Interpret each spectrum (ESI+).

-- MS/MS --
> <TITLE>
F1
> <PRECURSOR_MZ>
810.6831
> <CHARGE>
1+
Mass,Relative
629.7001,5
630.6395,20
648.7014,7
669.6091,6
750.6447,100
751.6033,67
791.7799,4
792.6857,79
Best ion formula, uncertain: C48H92NO8+. A better scan would help confirm this. RT 1412 s.

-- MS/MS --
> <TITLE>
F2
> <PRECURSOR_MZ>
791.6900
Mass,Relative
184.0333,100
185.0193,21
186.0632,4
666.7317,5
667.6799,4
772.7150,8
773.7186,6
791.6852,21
Best ion formula, uncertain: C45H94N2O6P+. The selected precursor is its M+2 isotope peak. RT 1417 s.

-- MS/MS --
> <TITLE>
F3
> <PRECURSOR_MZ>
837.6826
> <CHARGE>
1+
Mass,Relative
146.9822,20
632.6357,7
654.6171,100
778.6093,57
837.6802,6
Likely the lipid SM 42:1;O2 (C47H95N2O6P, [M+Na]+). Confidence 0.83. RT 1417 s.
Peak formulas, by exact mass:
  146.9822 = C2H5NaO4P+
  778.6093 = C44H86NNaO6P+ loss of C3H9N
  837.6802 = precursor

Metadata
Sample origin: Homo sapiens
Mass spectrometer: LTQ Velos ETD
Preparation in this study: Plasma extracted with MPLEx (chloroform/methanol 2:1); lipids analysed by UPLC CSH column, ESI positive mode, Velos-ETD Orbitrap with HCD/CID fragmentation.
Method: LC-MS/MS lipidomics, positive mode
Material: blood plasma
Project: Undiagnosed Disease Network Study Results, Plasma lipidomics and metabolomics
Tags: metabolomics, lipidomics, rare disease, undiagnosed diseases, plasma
